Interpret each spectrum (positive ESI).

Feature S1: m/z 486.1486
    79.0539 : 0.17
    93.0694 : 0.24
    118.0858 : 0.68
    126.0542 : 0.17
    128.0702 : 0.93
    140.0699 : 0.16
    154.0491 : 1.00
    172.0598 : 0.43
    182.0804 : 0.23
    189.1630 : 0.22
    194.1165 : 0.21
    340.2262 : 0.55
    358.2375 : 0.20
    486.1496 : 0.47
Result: Formula candidates: C23H24N3O9+ (88% of fragment height). The first would be C23H23N3O9 as [M+H]+. If C23H24N3O9+: peaks explained: 194.1165 C11H16NO2+, 182.0804 C9H12NO3+, 172.0598 C7H10NO4+, 154.0491 C7H8NO3+, 140.0699 C7H10NO2+, 128.0702 C6H10NO2+, 126.0542 C6H8NO2+, 118.0858 C5H12NO2+, 93.0694 C7H9+, 79.0539 C6H7+. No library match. tR 15.2 min.

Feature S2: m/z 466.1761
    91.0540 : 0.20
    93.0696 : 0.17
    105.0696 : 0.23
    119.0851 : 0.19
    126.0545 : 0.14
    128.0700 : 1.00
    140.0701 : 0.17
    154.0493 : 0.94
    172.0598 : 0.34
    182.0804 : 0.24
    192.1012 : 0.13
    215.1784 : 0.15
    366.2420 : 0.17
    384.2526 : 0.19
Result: Low-mass fragments fit 126.0545 C6H8NO2+, 119.0851 C9H11+, 105.0696 C8H9+, 93.0696 C7H9+, 91.0540 C7H7+. Commonly read as 91.0540 (benzyl or tropylium), though other structures fit. Formula candidates: C25H25FN3O5+ (91% of fragment height); C28H24N3O4+ (87% of fragment height). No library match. tR 15.2 min.

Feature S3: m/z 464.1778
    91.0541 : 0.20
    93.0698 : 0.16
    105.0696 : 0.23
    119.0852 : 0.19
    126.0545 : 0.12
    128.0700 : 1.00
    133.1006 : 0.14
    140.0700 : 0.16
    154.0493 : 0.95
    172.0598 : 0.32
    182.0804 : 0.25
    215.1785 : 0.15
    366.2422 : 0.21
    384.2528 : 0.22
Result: Low-mass fragments fit 133.1006 C10H13+, 126.0545 C6H8NO2+, 119.0852 C9H11+, 105.0696 C8H9+, 93.0698 C7H9+, 91.0541 C7H7+. Commonly read as 91.0541 (benzyl or tropylium), though other structures fit. Formula candidates: C23H25F3N3O4+ (87% of fragment height); C23H27N3NaO6+ (87% of fragment height). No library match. tR 15.2 min.

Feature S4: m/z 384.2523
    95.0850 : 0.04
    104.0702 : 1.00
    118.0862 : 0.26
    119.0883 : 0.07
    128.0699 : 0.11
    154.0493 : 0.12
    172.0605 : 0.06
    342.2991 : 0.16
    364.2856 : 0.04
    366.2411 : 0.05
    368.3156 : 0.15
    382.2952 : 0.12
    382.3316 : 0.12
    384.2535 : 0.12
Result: Formula candidates: C24H34NO3+ (54% of fragment height). The first would be C24H33NO3 as [M+H]+. If C24H34NO3+: fragments: 366.2411 C24H32NO2+, 154.0493 C7H8NO3+, 128.0699 C6H10NO2+, 118.0862 C5H12NO2+, 104.0702 C4H10NO2+. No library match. tR 15.3 min.

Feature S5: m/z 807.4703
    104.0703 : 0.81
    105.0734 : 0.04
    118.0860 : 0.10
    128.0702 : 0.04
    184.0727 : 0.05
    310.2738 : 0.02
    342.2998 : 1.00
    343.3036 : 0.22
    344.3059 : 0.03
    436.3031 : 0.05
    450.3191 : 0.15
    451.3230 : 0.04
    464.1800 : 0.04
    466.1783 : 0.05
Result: Low-mass fragments fit 118.0860 C5H12NO2+, 104.0703 C4H10NO2+. No formula scored well. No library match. tR 15.3 min.

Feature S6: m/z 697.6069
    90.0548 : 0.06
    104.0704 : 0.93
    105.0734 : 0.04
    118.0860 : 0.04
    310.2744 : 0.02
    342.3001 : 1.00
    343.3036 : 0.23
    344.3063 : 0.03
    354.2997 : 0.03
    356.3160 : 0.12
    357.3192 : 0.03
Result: Formula candidates: C41H81N2O6+ (79% of fragment height). If C41H81N2O6+: peaks explained: 356.3160 C21H42NO3+, 342.3001 C20H40NO3+, 118.0860 C5H12NO2+, 104.0704 C4H10NO2+, 90.0548 C3H8NO2+. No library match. tR 15.3 min.

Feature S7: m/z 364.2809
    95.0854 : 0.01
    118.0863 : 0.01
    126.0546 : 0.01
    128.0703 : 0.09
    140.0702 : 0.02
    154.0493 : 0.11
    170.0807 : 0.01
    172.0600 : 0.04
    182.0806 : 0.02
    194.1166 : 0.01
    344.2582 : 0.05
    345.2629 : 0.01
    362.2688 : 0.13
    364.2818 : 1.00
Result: Tentative composition C20H39NNaO3+. This ion alone may not settle the call. tR 15.4 min.

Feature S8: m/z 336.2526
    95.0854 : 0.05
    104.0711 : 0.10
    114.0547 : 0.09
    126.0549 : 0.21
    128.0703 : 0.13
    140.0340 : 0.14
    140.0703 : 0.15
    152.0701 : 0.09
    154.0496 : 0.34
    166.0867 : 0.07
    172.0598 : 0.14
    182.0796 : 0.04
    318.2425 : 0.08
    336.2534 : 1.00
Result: C20H34NO3+; most likely C20H33NO3 as [M+H]+. No structure assigned. tR 15.4 min.
Annotated peaks: 336.2534 precursor | 318.2425 C20H32NO2+ (H2O lost) | 166.0867 C9H12NO2+ | 154.0496 C7H8NO3+ | 152.0701 C8H10NO2+ | 140.0703 C7H10NO2+ | 140.0340 C6H6NO3+ | 128.0703 C6H10NO2+ | 126.0549 C6H8NO2+ | 114.0547 C5H8NO2+ | 104.0711 C4H10NO2+ | 95.0854 C7H11+

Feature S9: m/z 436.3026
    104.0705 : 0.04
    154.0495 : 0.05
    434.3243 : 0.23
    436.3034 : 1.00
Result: The ion is C23H43NNaO5+. This ion alone may not settle the call. tR 15.4 min.

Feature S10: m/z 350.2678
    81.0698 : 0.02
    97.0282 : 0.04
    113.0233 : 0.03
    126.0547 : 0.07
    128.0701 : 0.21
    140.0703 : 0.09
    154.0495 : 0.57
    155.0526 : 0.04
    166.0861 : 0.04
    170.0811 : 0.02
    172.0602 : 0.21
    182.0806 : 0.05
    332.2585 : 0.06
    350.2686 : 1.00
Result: C21H36NO3+; most likely C21H35NO3 as [M+H]+. No structure assigned. tR 15.5 min.
Annotated peaks: 350.2686 precursor | 332.2585 C21H34NO2+ (H2O lost) | 182.0806 C9H12NO3+ | 166.0861 C9H12NO2+ | 154.0495 C7H8NO3+ | 140.0703 C7H10NO2+ | 128.0701 C6H10NO2+ | 126.0547 C6H8NO2+ | 113.0233 C5H5O3+ | 97.0282 C5H5O2+

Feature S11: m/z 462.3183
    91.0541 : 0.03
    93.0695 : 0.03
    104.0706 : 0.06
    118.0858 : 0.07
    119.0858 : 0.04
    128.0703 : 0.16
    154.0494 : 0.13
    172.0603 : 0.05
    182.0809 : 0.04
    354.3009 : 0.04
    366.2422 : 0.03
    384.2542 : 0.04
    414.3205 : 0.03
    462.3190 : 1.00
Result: Tentative composition C25H45NNaO5+. This ion alone may not settle the call. tR 15.5 min.
Annotated peaks: 462.3190 precursor | 414.3205 C23H44NO5+ (C2HNa lost) | 354.3009 C21H40NO3+ | 182.0809 C9H12NO3+ | 172.0603 C7H10NO4+ | 154.0494 C7H8NO3+ | 128.0703 C6H10NO2+ | 119.0858 C9H11+ | 118.0858 C5H12NO2+ | 104.0706 C4H10NO2+ | 93.0695 C7H9+ | 91.0541 C7H7+

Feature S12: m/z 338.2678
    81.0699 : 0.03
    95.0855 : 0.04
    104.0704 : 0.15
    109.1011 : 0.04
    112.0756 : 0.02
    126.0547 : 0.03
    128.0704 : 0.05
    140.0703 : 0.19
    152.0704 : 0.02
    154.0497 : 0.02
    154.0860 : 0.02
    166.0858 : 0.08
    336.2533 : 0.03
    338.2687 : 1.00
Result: [M+H]+ of C20H35NO3; probably CCCCCCCCCCCCCC(=O)c1c(O)c(C)n(C)c1O or a near isomer. tR 15.5 min.
Annotated peaks: 338.2687 precursor | 166.0858 C9H12NO2+ | 154.0860 C8H12NO2+ | 154.0497 C7H8NO3+ | 152.0704 C8H10NO2+ | 140.0703 C7H10NO2+ | 128.0704 C6H10NO2+ | 126.0547 C6H8NO2+ | 112.0756 C6H10NO+ | 109.1011 C8H13+ | 104.0704 C4H10NO2+ | 95.0855 C7H11+ | 81.0699 C6H9+
Chance of each structure for C20H35NO3 [M+H]+: CCCCCCCCCCCCCC(=O)c1c(O)c(C)n(C)c1O (0.49) | 3-(1-hydroxypentadecylidene)-1-methylpyrrolidine-2,4-dione, CCCCCCCCCCCCCCC(O)=C1C(=O)CN(C)C1=O (0.06) | something else (0.45)

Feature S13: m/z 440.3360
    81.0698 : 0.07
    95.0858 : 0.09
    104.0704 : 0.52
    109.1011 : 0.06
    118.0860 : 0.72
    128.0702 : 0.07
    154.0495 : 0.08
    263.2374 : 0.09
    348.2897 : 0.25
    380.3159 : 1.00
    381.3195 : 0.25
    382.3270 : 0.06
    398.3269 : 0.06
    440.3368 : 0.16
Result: Tentative composition C25H46NO5+. tR 15.5 min.
Annotated peaks: 440.3368 precursor | 398.3269 C23H44NO4+ (C2H2O lost) | 380.3159 C23H42NO3+ (C2H4O2 lost) | 348.2897 C22H38NO2+ (C3H8O3 lost) | 263.2374 C18H31O+ | 154.0495 C7H8NO3+ | 128.0702 C6H10NO2+ | 118.0860 C5H12NO2+ | 109.1011 C8H13+ | 104.0704 C4H10NO2+ | 95.0858 C7H11+ | 81.0698 C6H9+

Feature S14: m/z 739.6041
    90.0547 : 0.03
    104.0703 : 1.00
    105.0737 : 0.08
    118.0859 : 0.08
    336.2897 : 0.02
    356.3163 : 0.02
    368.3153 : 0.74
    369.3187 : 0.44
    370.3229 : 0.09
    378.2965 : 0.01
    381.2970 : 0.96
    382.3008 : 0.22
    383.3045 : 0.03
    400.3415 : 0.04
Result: The ion is C42H84NaO8+. This scan alone may not settle the call. Much of the strong signal is not assigned to this ion. tR 15.6 min.

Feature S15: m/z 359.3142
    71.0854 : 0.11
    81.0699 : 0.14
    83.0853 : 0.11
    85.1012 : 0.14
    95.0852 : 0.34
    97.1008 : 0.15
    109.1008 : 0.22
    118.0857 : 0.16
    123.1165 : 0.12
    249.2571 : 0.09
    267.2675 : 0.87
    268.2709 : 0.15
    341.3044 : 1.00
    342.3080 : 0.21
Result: Probably MG 18:0, C21H42O4, as [M+H]+. tR 15.6 min.
Annotated peaks: 341.3044 C21H41O3+ (H2O lost) | 267.2675 C18H35O+ (C3H8O3 lost) | 249.2571 C18H33+ | 123.1165 C9H15+ | 109.1008 C8H13+ | 97.1008 C7H13+ | 95.0852 C7H11+ | 85.1012 C6H13+ | 83.0853 C6H11+ | 81.0699 C6H9+ | 71.0854 C5H11+

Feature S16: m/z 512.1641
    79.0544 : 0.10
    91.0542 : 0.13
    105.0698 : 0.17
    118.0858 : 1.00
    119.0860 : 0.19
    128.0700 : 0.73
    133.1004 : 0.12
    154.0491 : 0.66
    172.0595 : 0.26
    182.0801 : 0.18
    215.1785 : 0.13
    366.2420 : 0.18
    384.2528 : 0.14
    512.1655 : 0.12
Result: Low-mass fragments fit 133.1004 C10H13+, 119.0860 C9H11+, 118.0858 C5H12NO2+, 105.0698 C8H9+, 91.0542 C7H7+, 79.0544 C6H7+. Formula candidates: C25H26N3O9+ (87% of fragment height). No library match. tR 15.6 min.

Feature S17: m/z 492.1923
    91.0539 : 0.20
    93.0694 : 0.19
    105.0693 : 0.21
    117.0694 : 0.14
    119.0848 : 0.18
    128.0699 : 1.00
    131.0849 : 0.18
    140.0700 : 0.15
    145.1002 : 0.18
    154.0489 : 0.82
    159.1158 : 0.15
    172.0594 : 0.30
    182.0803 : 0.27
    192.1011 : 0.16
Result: Low-mass fragments fit 159.1158 C12H15+, 145.1002 C11H13+, 131.0849 C10H11+, 119.0848 C9H11+, 117.0694 C9H9+, 105.0693 C8H9+, 93.0694 C7H9+, 91.0539 C7H7+. Commonly read as 91.0539 (benzyl or tropylium), though other structures fit. Formula candidates: C28H31NO5P+ (96% of fragment height). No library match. tR 15.8 min.

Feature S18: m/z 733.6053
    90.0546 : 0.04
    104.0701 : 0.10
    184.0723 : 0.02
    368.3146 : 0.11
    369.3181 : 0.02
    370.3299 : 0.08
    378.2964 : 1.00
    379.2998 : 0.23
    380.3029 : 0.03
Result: Tentative composition C42H82N2NaO6+. This ion alone may not settle the call. tR 15.8 min.
Annotated peaks: 378.2964 C21H41NNaO3+ | 370.3299 C22H44NO3+ | 368.3146 C22H42NO3+ | 104.0701 C4H10NO2+

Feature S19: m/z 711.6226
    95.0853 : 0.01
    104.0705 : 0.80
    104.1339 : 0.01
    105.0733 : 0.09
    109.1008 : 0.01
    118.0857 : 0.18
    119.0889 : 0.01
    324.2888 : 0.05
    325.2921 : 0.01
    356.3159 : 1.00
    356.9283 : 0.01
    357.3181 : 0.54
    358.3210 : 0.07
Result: Tentative composition C42H83N2O6+. Likely class: Carboxylic acids and derivatives. tR 15.8 min.
Annotated peaks: 356.3159 C21H42NO3+ | 324.2888 C20H38NO2+ | 118.0857 C5H12NO2+ | 104.0705 C4H10NO2+

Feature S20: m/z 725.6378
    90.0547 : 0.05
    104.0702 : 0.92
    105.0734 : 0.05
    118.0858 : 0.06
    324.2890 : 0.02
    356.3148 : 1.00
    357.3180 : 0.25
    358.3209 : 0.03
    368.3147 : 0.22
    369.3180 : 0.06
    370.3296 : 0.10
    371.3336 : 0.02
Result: Formula candidates: C43H85N2O6+ (76% of fragment height). If C43H85N2O6+: assigned ions: 370.3296 C22H44NO3+, 368.3147 C22H42NO3+, 356.3148 C21H42NO3+, 118.0858 C5H12NO2+, 104.0702 C4H10NO2+, 90.0547 C3H8NO2+. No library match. tR 15.8 min.

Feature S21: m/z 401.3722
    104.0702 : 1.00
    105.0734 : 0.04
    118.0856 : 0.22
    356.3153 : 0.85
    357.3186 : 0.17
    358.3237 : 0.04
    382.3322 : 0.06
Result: Tentative composition C23H49N2O3+. tR 15.9 min.
Annotated peaks: 356.3153 C21H42NO3+ (C2H7N lost) | 118.0856 C5H12NO2+ | 104.0702 C4H10NO2+

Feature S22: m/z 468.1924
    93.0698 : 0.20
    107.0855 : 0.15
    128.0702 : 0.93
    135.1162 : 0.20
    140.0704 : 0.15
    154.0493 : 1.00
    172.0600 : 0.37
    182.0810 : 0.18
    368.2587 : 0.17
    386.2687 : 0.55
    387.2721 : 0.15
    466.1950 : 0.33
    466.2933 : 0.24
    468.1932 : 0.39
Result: Low-mass fragments fit 140.0704 C7H10NO2+, 135.1162 C10H15+, 128.0702 C6H10NO2+, 107.0855 C8H11+, 93.0698 C7H9+. No formula scored well. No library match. tR 16.0 min.

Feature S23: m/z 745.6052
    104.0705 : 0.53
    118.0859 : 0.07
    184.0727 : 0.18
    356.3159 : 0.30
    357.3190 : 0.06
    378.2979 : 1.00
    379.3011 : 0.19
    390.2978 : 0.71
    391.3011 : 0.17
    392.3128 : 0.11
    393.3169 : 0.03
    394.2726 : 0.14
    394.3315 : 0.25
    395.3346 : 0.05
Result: Low-mass fragments fit 118.0859 C5H12NO2+, 104.0705 C4H10NO2+. No formula scored well. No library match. tR 16.0 min.

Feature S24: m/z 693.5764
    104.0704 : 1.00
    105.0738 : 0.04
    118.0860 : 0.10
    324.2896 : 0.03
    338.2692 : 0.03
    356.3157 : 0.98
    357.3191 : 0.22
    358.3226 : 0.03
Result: Low-mass fragments fit 118.0860 C5H12NO2+, 104.0704 C4H10NO2+. Formula candidates: C41H77N2O6+ (81% of fragment height). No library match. tR 16.0 min.

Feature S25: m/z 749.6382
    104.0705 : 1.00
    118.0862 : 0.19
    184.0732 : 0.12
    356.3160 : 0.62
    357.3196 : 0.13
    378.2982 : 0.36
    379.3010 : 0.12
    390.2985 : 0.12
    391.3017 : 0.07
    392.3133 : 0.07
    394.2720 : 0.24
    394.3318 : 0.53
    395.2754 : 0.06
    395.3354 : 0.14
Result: Low-mass fragments fit 118.0862 C5H12NO2+, 104.0705 C4H10NO2+. No formula scored well. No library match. tR 16.0 min.

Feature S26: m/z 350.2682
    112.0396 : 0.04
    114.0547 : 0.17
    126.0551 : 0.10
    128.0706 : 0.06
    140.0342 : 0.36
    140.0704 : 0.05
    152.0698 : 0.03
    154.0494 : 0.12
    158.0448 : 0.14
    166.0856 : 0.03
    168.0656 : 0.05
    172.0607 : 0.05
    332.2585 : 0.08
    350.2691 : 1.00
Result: C21H36NO3+; most likely C21H35NO3 as [M+H]+. No structure assigned. tR 16.0 min.
Annotated peaks: 350.2691 precursor | 332.2585 C21H34NO2+ (H2O lost) | 168.0656 C8H10NO3+ | 166.0856 C9H12NO2+ | 154.0494 C7H8NO3+ | 152.0698 C8H10NO2+ | 140.0704 C7H10NO2+ | 140.0342 C6H6NO3+ | 128.0706 C6H10NO2+ | 126.0551 C6H8NO2+ | 114.0547 C5H8NO2+ | 112.0396 C5H6NO2+
Chance of each structure for C21H35NO3 [M+H]+: CCCCCCC=CCCCCCCCC(O)=C1C(=O)CN(C)C1=O (in silico) (0.10) | something else (0.90)

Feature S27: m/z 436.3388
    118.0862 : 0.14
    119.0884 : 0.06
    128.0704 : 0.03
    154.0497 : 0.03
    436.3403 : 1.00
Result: C24H47NNaO4+; most likely C24H47NO4 as [M+Na]+. No structure assigned. Likely class: Carboxylic acids and derivatives. This ion alone may not settle the call. tR 16.1 min.
Annotated peaks: 436.3403 precursor | 128.0704 C6H10NO2+ | 118.0862 C5H12NO2+

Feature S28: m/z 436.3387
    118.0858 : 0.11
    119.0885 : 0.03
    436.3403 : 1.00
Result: C24H47NNaO4+; most likely C24H47NO4 as [M+Na]+. No structure assigned. Likely class: Carboxylic acids and derivatives. This ion alone may not settle the call. tR 16.1 min.
Annotated peaks: 436.3403 precursor | 118.0858 C5H12NO2+

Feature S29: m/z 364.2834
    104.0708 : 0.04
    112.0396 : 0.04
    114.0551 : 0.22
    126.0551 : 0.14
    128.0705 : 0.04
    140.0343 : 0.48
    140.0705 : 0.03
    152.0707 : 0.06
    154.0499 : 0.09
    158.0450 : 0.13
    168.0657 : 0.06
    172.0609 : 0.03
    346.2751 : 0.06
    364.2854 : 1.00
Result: C22H38NO3+; most likely C22H37NO3 as [M+H]+. No structure assigned. tR 16.2 min.
Annotated peaks: 364.2854 precursor | 168.0657 C8H10NO3+ | 154.0499 C7H8NO3+ | 152.0707 C8H10NO2+ | 140.0705 C7H10NO2+ | 140.0343 C6H6NO3+ | 128.0705 C6H10NO2+ | 126.0551 C6H8NO2+ | 114.0551 C5H8NO2+ | 112.0396 C5H6NO2+ | 104.0708 C4H10NO2+

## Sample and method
Organism: Melophlus (sponge)
Extract: dichloromethane-methanol (1:1)
Setting: Guam
Method: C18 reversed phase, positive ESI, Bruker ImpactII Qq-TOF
Material: frozen sponge tissue
Project: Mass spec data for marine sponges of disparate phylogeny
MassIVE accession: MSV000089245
